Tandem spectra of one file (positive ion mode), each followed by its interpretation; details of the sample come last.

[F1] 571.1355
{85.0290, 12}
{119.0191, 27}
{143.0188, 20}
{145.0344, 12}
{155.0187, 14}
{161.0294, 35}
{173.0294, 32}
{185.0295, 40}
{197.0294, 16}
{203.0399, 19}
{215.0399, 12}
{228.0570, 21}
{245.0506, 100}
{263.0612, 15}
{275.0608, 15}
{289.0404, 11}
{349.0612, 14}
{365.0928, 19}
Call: Small ions: 85.0290 C4H5O2+. Collision energy 27.5.

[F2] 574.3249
{55.0551, 8} [C4H7+]
{57.0707, 43} [C4H9+]
{67.0550, 18} [C5H7+]
{69.0705, 11} [C5H9+]
{71.0862, 33} [C5H11+]
{79.0547, 9} [C6H7+]
{81.0704, 25} [C6H9+]
{83.0862, 12} [C6H11+]
{85.1018, 18} [C6H13+]
{93.0703, 8} [C7H9+]
{95.0860, 34} [C7H11+]
{97.1018, 7} [C7H13+]
{105.0701, 6} [C8H9+]
{109.1013, 15} [C8H13+]
{239.2365, 25} [C16H31O+]
{313.2733, 100} [C19H37O3+]
{331.2840, 20} [C19H39O4+]
{539.2893, 6} [C25H47O10S+ (loss of H2O + NH3)]
Call: Tentatively the lipid SQMG 16:0 (C25H48O11S, [M+NH4]+). (p = 0.67). Collision energy 27.5.

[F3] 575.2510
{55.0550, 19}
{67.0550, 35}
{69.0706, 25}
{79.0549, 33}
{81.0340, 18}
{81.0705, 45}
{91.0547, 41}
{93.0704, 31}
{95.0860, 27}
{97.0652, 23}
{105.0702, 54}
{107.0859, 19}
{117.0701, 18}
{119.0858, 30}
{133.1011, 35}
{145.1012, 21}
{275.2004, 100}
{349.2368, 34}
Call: Small ions: 145.1012 C11H13+, 133.1011 C10H13+, 119.0858 C9H11+, 117.0701 C9H9+, 107.0859 C8H11+, 105.0702 C8H9+, 97.0652 C6H9O+, 95.0860 C7H11+, 93.0704 C7H9+, 91.0547 C7H7+, 81.0705 C6H9+, 81.0340 C5H5O+. Tentative formulas, best first: C27H43O11S+ (score 0.17, explains 81%). Collision energy 27.5.

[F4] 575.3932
{55.0550, 47} [C4H7+]
{67.0550, 100} [C5H7+]
{79.0548, 68} [C6H7+]
{81.0705, 86} [C6H9+]
{83.0862, 31} [C6H11+]
{91.0547, 81} [C7H7+]
{93.0703, 68} [C7H9+]
{95.0859, 65} [C7H11+]
{105.0702, 70} [C8H9+]
{107.0859, 42} [C8H11+]
{109.1014, 33} [C8H13+]
{119.0857, 46} [C9H11+]
{121.1011, 30} [C9H13+]
{131.0854, 47} [C10H11+]
{133.1012, 43} [C10H13+]
{145.1011, 37} [C11H13+]
{525.3571, 62} [C33H49O5+ (loss of CH6O2)]
{543.3671, 67} [C33H51O6+ (loss of CH4O)]
Call: C34H55O7+; most likely C34H54O7 as [M+H]+. No structure assigned. (p = 0.76). Collision energy 27.5.

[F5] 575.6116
{55.0550, 29} [C4H7+]
{57.0707, 73} [C4H9+]
{67.0549, 44} [C5H7+]
{69.0706, 69} [C5H9+]
{71.0862, 68} [C5H11+]
{81.0704, 87} [C6H9+]
{83.0861, 59} [C6H11+]
{85.1017, 40} [C6H13+]
{95.0860, 100} [C7H11+]
{97.1016, 58} [C7H13+]
{109.1015, 56} [C8H13+]
{111.1171, 52} [C8H15+]
{123.1168, 28} [C9H15+]
{125.1326, 19} [C9H17+]
{137.1324, 14} [C10H17+]
{482.3928, 25}
{557.6016, 24} [C40H77+ (loss of H2O)]
{575.6120, 19} [precursor]
Call: Tentative composition C40H79O+. (p = 0.81). Collision energy 27.5.

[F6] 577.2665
{67.0549, 32} [C5H7+]
{79.0548, 41} [C6H7+]
{81.0705, 38} [C6H9+]
{91.0547, 32} [C7H7+]
{93.0703, 47} [C7H9+]
{95.0859, 25} [C7H11+]
{105.0702, 42} [C8H9+]
{107.0858, 31} [C8H11+]
{119.0856, 33} [C9H11+]
{121.1013, 23} [C9H13+]
{133.1011, 30} [C10H13+]
{135.1168, 21} [C10H15+]
{147.1167, 31} [C11H15+]
{161.1325, 22} [C12H17+]
{241.1947, 24} [C18H25+]
{259.2054, 63} [C18H27O+]
{351.2526, 100} [C21H35O4+]
{559.2332, 38}
Call: Tentatively the lipid SQMG 18:4 (C27H44O11S, [M+H]+). (p = 0.77). Collision energy 27.5.

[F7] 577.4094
{55.0551, 37} [C4H7+]
{67.0550, 85} [C5H7+]
{79.0549, 63} [C6H7+]
{81.0705, 99} [C6H9+]
{91.0547, 51} [C7H7+]
{93.0704, 70} [C7H9+]
{95.0860, 58} [C7H11+]
{105.0702, 58} [C8H9+]
{107.0859, 42} [C8H11+]
{119.0857, 47} [C9H11+]
{121.1015, 32} [C9H13+]
{131.0856, 37} [C10H11+]
{133.1012, 32} [C10H13+]
{145.1012, 29} [C11H13+]
{147.1169, 31} [C11H15+]
{267.1587, 31} [C15H23O4+]
{527.3728, 100} [C33H51O5+ (loss of CH6O2)]
{545.3828, 83} [C33H53O6+ (loss of CH4O)]
Call: C34H57O7+; most likely C34H56O7 as [M+H]+. No structure assigned. (p = 0.76). Collision energy 27.5.

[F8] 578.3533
{67.0549, 16} [C5H7+]
{69.0706, 10} [C5H9+]
{71.0498, 9} [C4H7O+]
{79.0549, 19} [C6H7+]
{81.0705, 47} [C6H9+]
{91.0546, 15} [C7H7+]
{93.0703, 16} [C7H9+]
{95.0860, 11} [C7H11+]
{105.0702, 15} [C8H9+]
{107.0858, 10} [C8H11+]
{109.0650, 20} [C7H9O+]
{119.0856, 13} [C9H11+]
{121.1013, 9} [C9H13+]
{133.1012, 11} [C10H13+]
{147.1168, 9} [C11H15+]
{275.2004, 29} [C18H27O2+]
{349.2368, 100}
{381.2632, 35} [C22H37O5+]
Call: C28H52NO11+; most likely C28H48O11 as [M+NH4]+. No structure assigned. (p = 0.90). Collision energy 27.5.

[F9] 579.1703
{57.0343, 13} [C3H5O+]
{69.0342, 9} [C4H5O+]
{71.0499, 74} [C4H7O+]
{73.0291, 13} [C3H5O2+]
{83.0498, 13} [C5H7O+]
{85.0290, 84} [C4H5O2+]
{111.0444, 8} [C6H7O2+]
{117.0548, 10} [C5H9O3+]
{129.0547, 29} [C6H9O3+]
{163.0601, 12} [C6H11O5+]
{287.0547, 100} [C15H11O6+]
{299.0544, 12} [C16H11O6+]
{329.0653, 27} [C17H13O7+]
{353.0653, 10} [C19H13O7+]
{379.0816, 8}
{397.0911, 19} [C21H17O8+]
{415.1007, 11}
{433.1128, 22} [C21H21O10+]
Call: C27H31O14+; most likely C27H30O14 as [M+H]+. No structure assigned. Likely class: Flavonoids. (p = 1.00). Collision energy 27.5.
Structure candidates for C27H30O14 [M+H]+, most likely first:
  23% CC1OC(OC2C(Oc3c(-c4ccc(O)cc4)oc4cc(O)cc(O)c4c3=O)OC(C)C(O)C2O)C(O)C(O)C1O
  4% CC1OC(OC2C(C)OC(Oc3c(-c4ccc(O)cc4)oc4cc(O)cc(O)c4c3=O)C(O)C2O)C(O)C(O)C1O
  4% CC1OC(OC2C(O)C(C)OC(Oc3c(-c4ccc(O)cc4)oc4cc(O)cc(O)c4c3=O)C2O)C(O)C(O)C1O
  69% other

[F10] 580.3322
{55.0550, 21} [C4H7+]
{67.0550, 36} [C5H7+]
{69.0706, 23} [C5H9+]
{79.0548, 32} [C6H7+]
{81.0705, 59} [C6H9+]
{91.0547, 23} [C7H7+]
{93.0703, 31} [C7H9+]
{95.0860, 20} [C7H11+]
{97.0652, 23} [C6H9O+]
{97.1015, 20} [C7H13+]
{105.0701, 25} [C8H9+]
{107.0860, 24} [C8H11+]
{119.0856, 21} [C9H11+]
{269.1740, 19} [C15H25O4+]
{273.1848, 34} [C18H25O2+]
{291.1951, 72} [C18H27O3+]
{365.2319, 100}
{383.2424, 69} [C21H35O6+]
Call: C27H50NO12+; most likely C27H46O12 as [M+NH4]+. No structure assigned. (p = 0.99). Collision energy 27.5.

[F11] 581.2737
{55.0550, 6} [C4H7+]
{81.0705, 4} [C6H9+]
{83.0861, 5} [C6H11+]
{111.0443, 5} [C6H7O2+]
{123.0441, 5} [C7H7O2+]
{139.0388, 100} [C7H7O3+]
{151.0389, 4} [C8H7O3+]
{163.0390, 7} [C9H7O3+]
{173.0596, 6} [C11H9O2+]
{413.2321, 5} [C25H33O5+]
{419.2222, 4} [C27H31O4+]
{425.2312, 9} [C26H33O5+]
{437.2314, 7} [C27H33O5+]
{563.2631, 4} [C33H39O8+ (loss of H2O)]
Call: Tentative composition C33H41O9+. (p = 0.84). Collision energy 27.5.

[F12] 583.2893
{55.0550, 25} [C4H7+]
{67.0550, 11} [C5H7+]
{83.0861, 20} [C6H11+]
{95.0859, 15} [C7H11+]
{123.0441, 100} [C7H7O2+]
{139.0388, 22} [C7H7O3+]
{147.0438, 18} [C9H7O2+]
{151.0388, 17} [C8H7O3+]
{153.0544, 11} [C8H9O3+]
{163.0388, 12} [C9H7O3+]
{165.0546, 12} [C9H9O3+]
{177.0544, 20} [C10H9O3+]
{259.1327, 12} [C16H19O3+]
{287.1274, 15} [C17H19O4+]
{395.2214, 14} [C25H31O4+]
{413.2319, 43} [C25H33O5+]
{431.2422, 42} [C25H35O6+]
{439.1747, 13} [C25H27O7+]
Call: Tentative composition C33H43O9+. (p = 0.63). Collision energy 27.5.

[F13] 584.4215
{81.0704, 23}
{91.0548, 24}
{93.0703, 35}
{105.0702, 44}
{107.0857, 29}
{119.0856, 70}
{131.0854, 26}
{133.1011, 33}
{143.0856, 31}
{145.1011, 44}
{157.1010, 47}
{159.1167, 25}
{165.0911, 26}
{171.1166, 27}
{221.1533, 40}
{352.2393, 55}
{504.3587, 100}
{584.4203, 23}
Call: Small ions: 171.1166 C13H15+, 159.1167 C12H15+, 157.1010 C12H13+, 145.1011 C11H13+, 143.0856 C11H11+, 133.1011 C10H13+, 131.0854 C10H11+, 119.0856 C9H11+, 107.0857 C8H11+, 105.0702 C8H9+, 93.0703 C7H9+, 91.0548 C7H7+, 81.0704 C6H9+. Collision energy 27.5.

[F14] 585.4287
{69.0705, 29} [C5H9+]
{79.0548, 39} [C6H7+]
{81.0705, 54} [C6H9+]
{91.0548, 40} [C7H7+]
{93.0704, 64} [C7H9+]
{95.0862, 37} [C7H11+]
{105.0703, 85} [C8H9+]
{107.0858, 46} [C8H11+]
{119.0857, 100} [C9H11+]
{121.1013, 70} [C9H13+]
{131.0855, 30} [C10H11+]
{133.1013, 66} [C10H13+]
{145.1012, 72} [C11H13+]
{147.1166, 47} [C11H15+]
{157.1008, 43} [C12H13+]
{159.1169, 34} [C12H15+]
{167.1066, 46} [C10H15O2+]
{171.1169, 30} [C13H15+]
Call: Tentatively Antheraxanthin, CC(C=CC=C(C)C=CC1=C(C)CC(O)CC1(C)C)=CC=CC=C(C)C=CC=C(C)C=CC12OC1(C)CC(O)CC2(C)C (C40H56O3, [M+H]+). Likely class: Prenol lipids. (p = 0.52). Collision energy 27.5.
Structure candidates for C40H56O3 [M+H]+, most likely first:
  52% Antheraxanthin, CC(C=CC=C(C)C=CC1=C(C)CC(O)CC1(C)C)=CC=CC=C(C)C=CC=C(C)C=CC12OC1(C)CC(O)CC2(C)C
  14% Flavoxanthin, CC(C=CC=C(C)C=CC1C(C)=CC(O)CC1(C)C)=CC=CC=C(C)C=CC=C(C)C1C=C2C(C)(C)CC(O)CC2(C)O1
  7% CC(C=CC=C(C)C=CC1C(C)=CC(O)CC1(C)C)=CC=CC=C(C)C=CC=C(C)C=CC1(O)C(C)=CC(O)CC1(C)C
  27% other

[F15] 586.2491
{85.0290, 7} [C4H5O2+]
{91.0548, 11} [C7H7+]
{93.0338, 8} [C6H5O+]
{95.0496, 5} [C6H7O+]
{103.0545, 7} [C8H7+]
{105.0703, 5} [C8H9+]
{106.0416, 22} [C7H6O+•]
{121.0650, 24} [C8H9O+]
{125.0596, 6} [C7H9O2+]
{137.0596, 6} [C8H9O2+]
{149.0596, 40} [C9H9O2+]
{153.0907, 12} [C9H13O2+]
{161.0600, 9} [C10H9O2+]
{177.0547, 17} [C10H9O3+]
{181.0858, 18} [C10H13O3+]
{191.0699, 13} [C11H11O3+]
{193.0863, 8} [C11H13O3+]
{209.0807, 100} [C11H13O4+]
Call: Tentatively Citrusin B, COc1cc(C(O)C(CO)Oc2c(OC)cc(C=CCO)cc2OC)ccc1OC1OC(CO)C(O)C(O)C1O or a related isomer (C27H36O13, [M+NH4]+). (p = 0.52). Collision energy 27.5.
Structure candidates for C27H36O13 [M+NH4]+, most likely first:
  29% Citrusin B, COc1cc(C(O)C(CO)Oc2c(OC)cc(C=CCO)cc2OC)ccc1OC1OC(CO)C(O)C(O)C1O
  11% Guaiacylglycerol beta-sinapyl ether 7-O-glucoside, COc1cc(C(OC2OC(CO)C(O)C(O)C2O)C(CO)Oc2c(OC)cc(C=CCO)cc2OC)ccc1O
  3% COc1cc(C(O)C(CO)Oc2c(OC)cc(C=CCOC3OC(CO)C(O)C(O)C3O)cc2OC)ccc1O
  57% other
